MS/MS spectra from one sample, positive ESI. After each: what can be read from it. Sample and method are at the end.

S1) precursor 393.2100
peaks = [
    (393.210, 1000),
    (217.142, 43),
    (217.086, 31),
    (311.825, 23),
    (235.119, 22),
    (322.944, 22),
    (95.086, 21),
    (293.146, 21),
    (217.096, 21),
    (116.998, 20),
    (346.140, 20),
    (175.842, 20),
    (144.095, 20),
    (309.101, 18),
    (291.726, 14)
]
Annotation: Best ion formula, uncertain: C16H34NaO9+. Another ion of the same compound would help confirm this. CE 40.

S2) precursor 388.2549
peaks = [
    (89.060, 1000, "C4H9O2+"),
    (133.086, 261, "C6H13O3+"),
    (102.092, 235),
    (84.081, 149),
    (195.102, 81, "C11H15O3+ (C5H23NO6 lost)"),
    (212.184, 78),
    (87.044, 72, "C4H7O2+"),
    (213.091, 59),
    (207.102, 58, "C12H15O3+ (C4H23NO6 lost)"),
    (163.076, 54, "C10H11O2+"),
    (57.070, 52, "C4H9+"),
    (178.227, 40),
    (211.180, 36),
    (137.060, 34),
    (131.049, 31),
    (150.092, 29),
    (131.070, 26),
    (73.065, 25),
    (68.979, 25),
    (84.960, 25),
    (121.101, 25),
    (85.029, 24)
]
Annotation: Best ion formula, uncertain: C16H38NO9+. CE 40.

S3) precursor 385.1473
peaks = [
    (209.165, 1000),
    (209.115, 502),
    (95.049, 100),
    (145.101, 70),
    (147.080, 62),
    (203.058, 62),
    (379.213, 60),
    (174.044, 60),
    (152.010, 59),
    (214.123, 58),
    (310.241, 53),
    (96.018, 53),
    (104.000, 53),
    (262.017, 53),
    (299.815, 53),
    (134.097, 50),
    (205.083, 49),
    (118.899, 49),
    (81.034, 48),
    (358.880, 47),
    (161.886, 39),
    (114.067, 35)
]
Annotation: Composition C16H26NaO9+; not identified further. A better scan would help confirm this. Much of the strong signal is not assigned to this ion. CE 40.

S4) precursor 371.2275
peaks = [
    (89.060, 1000, "C4H9O2+"),
    (163.039, 369, "C9H7O3+"),
    (133.086, 130, "C6H13O3+"),
    (178.229, 109),
    (144.081, 104),
    (131.049, 98, "C9H7O+"),
    (85.028, 98, "C4H5O2+"),
    (101.060, 85, "C5H9O2+"),
    (245.047, 85),
    (81.070, 84, "C6H9+"),
    (107.086, 69, "C8H11+"),
    (87.044, 66, "C4H7O2+"),
    (150.099, 65),
    (348.810, 63),
    (282.843, 62),
    (284.277, 61),
    (74.961, 60),
    (264.228, 60),
    (73.879, 60),
    (352.843, 55),
    (97.029, 37)
]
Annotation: Tentatively Octaethylene glycol, OCCOCCOCCOCCOCCOCCOCCOCCO (C16H34O9, [M+H]+). A better scan would help confirm this. CE 40.
Chance of each structure for C16H34O9 [M+H]+: Octaethylene glycol, OCCOCCOCCOCCOCCOCCOCCOCCO: 0.63; other: 0.37

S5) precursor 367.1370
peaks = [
    (191.105, 1000, "C10H16NaO2+ (C6H8O6 lost)"),
    (191.070, 110, "C11H11O3+ (C5H13NaO5 lost)"),
    (103.039, 61, "C4H7O3+"),
    (191.081, 52),
    (135.117, 44, "C10H15+"),
    (298.073, 41),
    (197.059, 40, "C13H9O2+ (C3H15NaO6 lost)"),
    (367.138, 39, "C16H24NaO8+ precursor"),
    (145.101, 37),
    (84.960, 36),
    (233.070, 36),
    (56.965, 34),
    (109.102, 33),
    (287.056, 32),
    (181.012, 32),
    (91.054, 31),
    (122.859, 30),
    (87.044, 29),
    (291.794, 29),
    (364.396, 29),
    (55.073, 29),
    (172.943, 28)
]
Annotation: Best ion formula, uncertain: C16H24NaO8+. CE 40.

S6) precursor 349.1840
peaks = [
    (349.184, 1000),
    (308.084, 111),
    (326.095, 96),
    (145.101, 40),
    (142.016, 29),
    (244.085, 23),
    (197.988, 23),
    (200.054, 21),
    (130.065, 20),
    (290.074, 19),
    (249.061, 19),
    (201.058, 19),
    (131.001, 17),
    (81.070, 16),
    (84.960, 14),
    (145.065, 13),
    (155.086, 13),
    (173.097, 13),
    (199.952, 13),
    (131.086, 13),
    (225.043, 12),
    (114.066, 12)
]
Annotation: Composition C14H30NaO8+; not identified further. Another ion of the same compound would help confirm this. CE 40.

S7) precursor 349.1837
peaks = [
    (349.184, 1000, "C14H30NaO8+ precursor"),
    (85.029, 100, "C4H5O2+"),
    (145.101, 59, "C11H13+"),
    (131.049, 59, "C9H7O+"),
    (178.227, 45),
    (173.096, 35, "C12H13O+ (C2H17NaO7 lost)"),
    (91.054, 29, "C7H7+"),
    (275.140, 28),
    (224.066, 24),
    (152.071, 23),
    (117.070, 21, "C9H9+"),
    (305.124, 20),
    (119.086, 19, "C9H11+"),
    (86.032, 18),
    (131.086, 18, "C10H11+"),
    (109.101, 18, "C8H13+"),
    (67.086, 16),
    (192.110, 16),
    (208.041, 16),
    (94.987, 14),
    (93.070, 14, "C7H9+"),
    (224.848, 13)
]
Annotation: Tentatively heptaethylene glycol, OCCOCCOCCOCCOCCOCCOCCO (C14H30O8, [M+Na]+). Another ion of the same compound would help confirm this. CE 40.

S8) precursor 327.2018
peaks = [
    (89.060, 1000, "C4H9O2+"),
    (133.086, 96, "C6H13O3+ (C8H18O5 lost)"),
    (98.984, 76),
    (85.029, 54, "C4H5O2+"),
    (150.055, 54),
    (223.005, 47),
    (87.044, 42, "C4H7O2+"),
    (106.065, 36),
    (81.070, 33),
    (109.101, 33),
    (280.905, 32),
    (252.910, 31),
    (105.070, 30),
    (67.054, 30),
    (233.036, 29),
    (143.086, 28),
    (95.049, 27),
    (57.070, 24),
    (107.086, 24),
    (93.070, 23),
    (95.086, 22),
    (94.065, 22)
]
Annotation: Tentatively heptaethylene glycol, OCCOCCOCCOCCOCCOCCOCCO (C14H30O8, [M+H]+). CE 40.
Chance of each structure for C14H30O8 [M+H]+: heptaethylene glycol, OCCOCCOCCOCCOCCOCCOCCO: 0.68; other: 0.32

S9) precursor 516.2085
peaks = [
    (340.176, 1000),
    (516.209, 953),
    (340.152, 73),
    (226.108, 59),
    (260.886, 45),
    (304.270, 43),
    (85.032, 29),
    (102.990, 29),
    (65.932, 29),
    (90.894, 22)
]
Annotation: Losses from the precursor: C6H8O6 to 340.176. Formula candidates: C23H34NO12+ (score 0.62, explains 65%). Assuming C23H34NO12+: peaks explained: 340.176 C17H26NO6+, 226.108 C11H16NO4+. CE 20.

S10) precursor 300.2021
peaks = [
    (89.060, 1000, "C4H9O2+"),
    (177.000, 251),
    (178.226, 146),
    (144.081, 138),
    (131.049, 120, "C9H7O+ (C3H23NO6 lost)"),
    (133.086, 112, "C6H13O3+ (C6H17NO4 lost)"),
    (85.028, 73, "C4H5O2+"),
    (236.059, 70),
    (179.000, 67),
    (176.985, 55),
    (87.044, 53, "C4H7O2+"),
    (81.070, 50, "C6H9+"),
    (61.040, 45),
    (279.816, 45),
    (199.075, 45),
    (146.105, 43),
    (288.064, 42),
    (190.016, 42),
    (283.035, 41),
    (207.088, 41),
    (215.138, 23)
]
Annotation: Tentatively Hexaethylene glycol, OCCOCCOCCOCCOCCOCCO (C12H26O7, [M+NH4]+). CE 40.
Chance of each structure for C12H26O7 [M+NH4]+: Hexaethylene glycol, OCCOCCOCCOCCOCCOCCO: 0.54; other: 0.46

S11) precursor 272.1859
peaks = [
    (85.029, 1000, "C4H5O2+ (C10H21NO2 lost)"),
    (192.911, 128),
    (84.960, 115),
    (84.081, 96, "C5H10N+ (C9H16O4 lost)"),
    (56.965, 89),
    (189.044, 84),
    (174.900, 68),
    (85.084, 51),
    (105.034, 47, "C7H5O+ (C7H21NO3 lost)"),
    (55.054, 46, "C4H7+"),
    (60.081, 45, "C3H10N+"),
    (102.970, 38),
    (55.018, 36),
    (111.080, 33),
    (160.028, 32),
    (194.096, 32),
    (83.086, 29),
    (171.033, 27),
    (81.070, 27),
    (91.054, 26),
    (142.018, 26),
    (73.029, 25)
]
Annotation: Tentatively the lipid CAR 7:1 (C14H26NO4, [M]+). CE 40.

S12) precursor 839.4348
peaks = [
    (310.177, 1000, "C15H24N3O4+"),
    (213.124, 501),
    (303.101, 334),
    (129.103, 285, "C6H13N2O+"),
    (174.059, 242, "C7H12NO2S+"),
    (195.113, 163),
    (228.171, 89, "C11H22N3O2+"),
    (102.055, 78, "C4H8NO2+"),
    (146.064, 70, "C6H12NOS+"),
    (116.071, 66, "C5H10NO2+"),
    (402.169, 54),
    (581.430, 53),
    (754.826, 49),
    (167.118, 46, "C9H15N2O+"),
    (627.325, 44),
    (457.211, 44),
    (399.206, 42),
    (294.097, 41),
    (520.441, 41, "C30H58N5S+"),
    (604.535, 40),
    (262.884, 40),
    (631.997, 40)
]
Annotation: C38H63N8O11S+; most likely C38H62N8O11S as [M+H]+. No structure assigned. CE 30.
Chance of each structure for C38H62N8O11S [M+H]+: CSCCC(NC(C)=O)C(=O)NC(CCC(=O)O)C(=O)NC(C(=O)NC(CCCCN)C(=O)N1CCCC1C(=O)N1CCCC1C(=O)N1CCCC1C(=O)O)C(C)C (in silico): 0.12; other: 0.88

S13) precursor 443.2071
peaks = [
    (443.207, 1000, "C25H31O7+ precursor"),
    (267.175, 548, "C19H23O+ (C6H8O6 lost)"),
    (239.180, 303, "C18H23+"),
    (109.102, 162, "C8H13+"),
    (285.186, 107, "C19H25O2+ (C6H6O5 lost)"),
    (267.158, 106),
    (341.092, 96),
    (209.038, 84),
    (236.036, 74),
    (249.112, 71, "C14H17O4+ (C11H14O3 lost)"),
    (197.133, 66, "C15H17+"),
    (321.098, 65, "C16H17O7+ (C9H14 lost)"),
    (159.081, 61, "C11H11O+"),
    (426.056, 56),
    (267.122, 55, "C14H19O5+ (C11H12O2 lost)"),
    (183.117, 55, "C14H15+"),
    (145.101, 51, "C11H13+"),
    (411.085, 48),
    (171.080, 47, "C12H11O+"),
    (143.086, 44, "C11H11+"),
    (131.086, 44, "C10H11+"),
    (95.086, 40, "C7H11+")
]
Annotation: Best ion formula, uncertain: C25H31O7+. CE 30.

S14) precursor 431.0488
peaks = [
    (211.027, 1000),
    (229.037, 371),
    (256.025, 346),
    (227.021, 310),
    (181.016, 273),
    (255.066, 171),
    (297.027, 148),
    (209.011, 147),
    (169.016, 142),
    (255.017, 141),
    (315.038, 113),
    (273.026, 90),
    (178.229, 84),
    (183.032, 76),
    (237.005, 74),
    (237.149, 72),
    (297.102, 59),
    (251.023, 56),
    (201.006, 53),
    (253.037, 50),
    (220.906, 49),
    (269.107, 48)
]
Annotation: Likely metal adduct ion. CE 30.

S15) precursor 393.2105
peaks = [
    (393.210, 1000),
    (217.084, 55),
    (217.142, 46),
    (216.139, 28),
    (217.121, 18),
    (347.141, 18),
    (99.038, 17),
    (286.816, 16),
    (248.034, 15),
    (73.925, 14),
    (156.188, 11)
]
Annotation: Best ion formula, uncertain: C16H34NaO9+. Another ion of the same compound would help confirm this. CE 30.

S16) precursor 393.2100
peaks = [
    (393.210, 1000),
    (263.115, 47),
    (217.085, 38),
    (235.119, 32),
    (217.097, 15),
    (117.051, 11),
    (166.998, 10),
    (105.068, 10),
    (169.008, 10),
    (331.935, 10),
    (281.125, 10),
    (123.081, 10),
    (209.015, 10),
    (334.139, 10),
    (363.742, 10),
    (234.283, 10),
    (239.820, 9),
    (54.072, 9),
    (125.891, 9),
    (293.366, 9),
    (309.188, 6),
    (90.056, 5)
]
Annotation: Best ion formula, uncertain: C16H34NaO9+. Another ion of the same compound would help confirm this. CE 30.

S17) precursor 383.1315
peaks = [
    (207.100, 1000, "C10H16NaO3+ (C6H8O6 lost)"),
    (207.066, 88, "C11H11O4+ (C5H13NaO5 lost)"),
    (341.092, 68),
    (383.133, 37, "C16H24NaO9+ precursor"),
    (243.055, 35),
    (198.084, 32),
    (326.067, 28),
    (309.065, 27),
    (139.067, 26),
    (327.078, 26),
    (268.126, 26),
    (147.081, 24),
    (247.980, 23),
    (339.739, 23),
    (176.213, 23),
    (364.323, 22),
    (270.115, 22),
    (303.088, 22),
    (197.081, 21),
    (357.053, 21),
    (137.062, 21),
    (336.897, 21)
]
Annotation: C16H24NaO9+; most likely C16H24O9 as [M+Na]+. No structure assigned. A better scan would help confirm this. CE 30.
Chance of each structure for C16H24O9 [M+Na]+: CC(=CC1C(C(=O)OC2OC(C(=O)O)C(O)C(O)C2O)C1(C)C)CO: 0.11; other: 0.89

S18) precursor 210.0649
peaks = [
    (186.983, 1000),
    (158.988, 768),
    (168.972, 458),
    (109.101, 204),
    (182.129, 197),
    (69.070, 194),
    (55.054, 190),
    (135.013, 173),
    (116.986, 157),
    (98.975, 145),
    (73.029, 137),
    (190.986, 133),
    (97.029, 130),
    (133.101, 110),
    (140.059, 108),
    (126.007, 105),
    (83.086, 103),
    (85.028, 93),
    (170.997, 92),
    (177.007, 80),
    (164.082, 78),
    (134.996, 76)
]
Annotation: Small ions: 85.028 C4H5O2+, 73.029 C3H5O2+, 55.054 C4H7+. CE 20.

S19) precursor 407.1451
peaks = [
    (231.113, 1000, "C13H15N2O2+ (C6H8O6 lost)"),
    (407.145, 291, "C19H23N2O8+ precursor"),
    (231.064, 48)
]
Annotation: Best ion formula, uncertain: C19H23N2O8+. CE 20.

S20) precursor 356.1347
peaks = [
    (180.102, 1000, "C10H14NO2+ (C6H8O6 lost)"),
    (119.086, 662, "C9H11+"),
    (91.054, 214, "C7H7+"),
    (270.066, 94),
    (191.070, 83, "C11H11O3+ (C5H11NO5 lost)"),
    (252.056, 78),
    (296.046, 64),
    (309.901, 46)
]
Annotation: C16H22NO8+; most likely C16H21NO8 as [M+H]+. No structure assigned. CE 20.
Chance of each structure for C16H21NO8 [M+H]+: CC(Cc1ccccc1)NC(=O)OC1OC(C(=O)O)C(O)C(O)C1O (in silico): 0.11; other: 0.89

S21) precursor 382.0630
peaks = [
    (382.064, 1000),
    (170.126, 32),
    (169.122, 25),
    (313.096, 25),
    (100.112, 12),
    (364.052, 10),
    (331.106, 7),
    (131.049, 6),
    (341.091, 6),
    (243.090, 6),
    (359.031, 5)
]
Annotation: Losses from the precursor: H2O to 364.052. Small ions: 169.122 C10H17O2+, 100.112 C6H14N+. CE 20.

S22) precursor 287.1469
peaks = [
    (215.126, 1000, "C9H20NaO4+ (C3H4O2 lost)"),
    (287.147, 344, "C12H24NaO6+ precursor"),
    (84.960, 37),
    (146.060, 31),
    (159.081, 26),
    (56.965, 26),
    (81.070, 21)
]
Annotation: C12H24NaO6+; most likely C12H24O6 as [M+Na]+. No structure assigned. CE 40.
Chance of each structure for C12H24O6 [M+Na]+: 3-[2-[2-(2-propoxyethoxy)ethoxy]ethoxy]propanoic acid, CCCOCCOCCOCCOCCC(=O)O: 0.41; CC(O)COC(C)COC(C)COC(C)C(=O)O (in silico): 0.04; other: 0.55

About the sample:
Study organism: Homo sapiens
Project: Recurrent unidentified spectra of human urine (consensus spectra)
